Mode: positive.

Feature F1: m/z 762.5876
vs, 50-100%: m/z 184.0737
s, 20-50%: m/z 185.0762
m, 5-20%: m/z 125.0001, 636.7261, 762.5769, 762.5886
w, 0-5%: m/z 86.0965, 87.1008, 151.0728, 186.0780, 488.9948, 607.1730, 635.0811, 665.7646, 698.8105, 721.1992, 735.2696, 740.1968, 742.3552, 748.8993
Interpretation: Probably PC 34:1, C42H82NO8P, as [M+H]+. What was isolated is the M+2 isotope of that ion. The spectrum may be mixed. Retention 9.5 min. CE 15.

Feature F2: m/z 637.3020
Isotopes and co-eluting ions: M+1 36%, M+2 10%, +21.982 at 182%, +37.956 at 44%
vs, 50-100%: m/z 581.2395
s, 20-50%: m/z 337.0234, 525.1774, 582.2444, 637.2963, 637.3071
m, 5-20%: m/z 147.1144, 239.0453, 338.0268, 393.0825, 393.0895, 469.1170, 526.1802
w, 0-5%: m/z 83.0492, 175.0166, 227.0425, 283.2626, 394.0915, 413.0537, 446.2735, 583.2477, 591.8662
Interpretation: Ion formula probably C33H51O8P2+. Retention 9.7 min. CE 15.
Peak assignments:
239.0453 = C4H17O7P2+
337.0234 = C11H15O8P2+
393.0895 = C15H23O8P2+
469.1170 = C21H27O8P2+
525.1774 = C25H35O8P2+
581.2395 = C29H43O8P2+ (C4H8 lost)
637.3071 = precursor

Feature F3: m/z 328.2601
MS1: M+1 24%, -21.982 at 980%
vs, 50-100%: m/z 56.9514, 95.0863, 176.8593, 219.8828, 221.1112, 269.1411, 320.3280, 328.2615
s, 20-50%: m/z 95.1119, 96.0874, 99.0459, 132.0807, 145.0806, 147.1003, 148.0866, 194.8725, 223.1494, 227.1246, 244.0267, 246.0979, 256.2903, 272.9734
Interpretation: Composition C20H35NNaO+; not identified further. This ion alone may not settle the call. Some main peaks are unassigned, so the spectrum may be mixed. Retention 9.7 min. CE 15.

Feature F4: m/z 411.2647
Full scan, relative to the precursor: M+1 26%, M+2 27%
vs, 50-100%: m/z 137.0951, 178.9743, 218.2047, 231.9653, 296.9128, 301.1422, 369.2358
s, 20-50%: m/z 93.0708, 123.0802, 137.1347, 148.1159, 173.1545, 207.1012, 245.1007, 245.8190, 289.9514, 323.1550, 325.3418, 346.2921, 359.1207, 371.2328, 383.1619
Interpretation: No formula scored well. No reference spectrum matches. Retention 10.0 min. CE 15.

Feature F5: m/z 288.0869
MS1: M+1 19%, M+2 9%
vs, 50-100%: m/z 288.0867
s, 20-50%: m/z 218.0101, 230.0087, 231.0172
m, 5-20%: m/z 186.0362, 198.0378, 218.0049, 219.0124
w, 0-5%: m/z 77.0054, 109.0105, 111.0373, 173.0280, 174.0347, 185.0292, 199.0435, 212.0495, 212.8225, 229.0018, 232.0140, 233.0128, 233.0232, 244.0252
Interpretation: Ion formula probably C16H18NS2+. Retention 10.0 min. CE 15.
Possible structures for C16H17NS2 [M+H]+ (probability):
0.07 1-butyl-2,5-dithiophen-2-ylpyrrole, CCCCn1c(-c2cccs2)ccc1-c1cccs1
0.06 3-(2-methylpropylsulfanyl)-10H-phenothiazine, CC(C)CSc1ccc2c(c1)Sc1ccccc1N2
0.05 2-methylsulfanyl-7-propyl-10H-phenothiazine, CCCc1ccc2c(c1)Sc1ccc(SC)cc1N2
0.82 not listed
Peak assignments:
109.0105 = C6H5S+
186.0362 = C11H8NS+
198.0378 = C12H8NS+ (C4H10S lost)
218.0101 = C11H8NS2+ (C5H10 lost)
230.0087 = C12H8NS2+ (C4H10 lost)
231.0172 = C12H9NS2+•
244.0252 = C13H10NS2+ (C3H8 lost)
288.0867 = precursor

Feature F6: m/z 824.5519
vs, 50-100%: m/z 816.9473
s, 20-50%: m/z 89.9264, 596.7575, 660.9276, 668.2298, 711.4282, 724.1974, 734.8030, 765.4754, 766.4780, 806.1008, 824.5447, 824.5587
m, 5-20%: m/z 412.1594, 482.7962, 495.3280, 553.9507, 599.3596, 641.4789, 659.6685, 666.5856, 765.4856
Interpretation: Ion formula probably C44H84KNO8P+. This ion alone may not settle the call. Some main peaks are unassigned, so the spectrum may be mixed. The spectrum may be mixed. Retention 10.3 min. CE 15.

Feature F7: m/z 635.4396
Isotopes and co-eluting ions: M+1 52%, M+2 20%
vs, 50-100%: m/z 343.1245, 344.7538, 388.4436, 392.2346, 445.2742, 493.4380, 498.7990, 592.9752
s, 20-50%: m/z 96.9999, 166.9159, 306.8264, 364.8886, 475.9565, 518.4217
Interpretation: Ion formula probably C39H59N2O5+. Retention 10.5 min. CE 15.

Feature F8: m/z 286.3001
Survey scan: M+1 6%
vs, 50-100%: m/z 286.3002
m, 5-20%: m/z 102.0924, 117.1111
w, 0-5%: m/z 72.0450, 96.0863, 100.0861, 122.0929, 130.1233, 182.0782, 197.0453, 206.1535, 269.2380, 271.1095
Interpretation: No formula scored well. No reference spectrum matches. Retention 10.5 min. CE 15.

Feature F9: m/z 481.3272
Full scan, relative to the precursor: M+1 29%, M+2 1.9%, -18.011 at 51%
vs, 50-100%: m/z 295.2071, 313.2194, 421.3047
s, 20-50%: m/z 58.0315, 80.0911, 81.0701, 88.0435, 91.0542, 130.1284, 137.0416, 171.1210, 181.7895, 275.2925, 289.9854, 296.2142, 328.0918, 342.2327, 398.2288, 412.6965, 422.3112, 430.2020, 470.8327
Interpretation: No formula scored well. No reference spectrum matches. Retention 10.7 min. CE 15.

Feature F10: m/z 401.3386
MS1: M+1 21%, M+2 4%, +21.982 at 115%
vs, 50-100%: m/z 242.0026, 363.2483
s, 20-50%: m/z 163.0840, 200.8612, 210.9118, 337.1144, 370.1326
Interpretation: Composition C27H45O2+; not identified further. This scan alone may not settle the call. Some main peaks are unassigned, so the spectrum may be mixed. Retention 11.0 min. CE 15.

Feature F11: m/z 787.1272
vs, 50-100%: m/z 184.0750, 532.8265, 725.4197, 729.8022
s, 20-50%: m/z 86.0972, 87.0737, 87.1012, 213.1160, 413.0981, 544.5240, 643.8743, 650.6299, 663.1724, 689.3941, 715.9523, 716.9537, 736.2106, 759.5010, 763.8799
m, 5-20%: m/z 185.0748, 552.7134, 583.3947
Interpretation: No formula scored well. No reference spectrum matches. The spectrum may be mixed. Retention 11.4 min. CE 15.

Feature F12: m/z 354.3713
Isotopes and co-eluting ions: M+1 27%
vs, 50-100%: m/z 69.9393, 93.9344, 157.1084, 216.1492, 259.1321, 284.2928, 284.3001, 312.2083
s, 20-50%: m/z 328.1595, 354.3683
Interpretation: Ion formula probably C23H48NO+. This scan alone may not settle the call. Some main peaks are unassigned, so the spectrum may be mixed. Retention 11.5 min. CE 15.

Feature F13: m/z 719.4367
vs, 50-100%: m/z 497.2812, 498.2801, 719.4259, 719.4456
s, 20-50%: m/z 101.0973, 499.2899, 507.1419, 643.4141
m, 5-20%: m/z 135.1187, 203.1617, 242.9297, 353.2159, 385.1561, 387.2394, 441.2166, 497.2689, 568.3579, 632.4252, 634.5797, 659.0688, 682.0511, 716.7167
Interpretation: No formula scored well. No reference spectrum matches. The spectrum may be mixed. Retention 12.6 min. CE 15.

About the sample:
MS platform: Waters SYNAPT G2-S
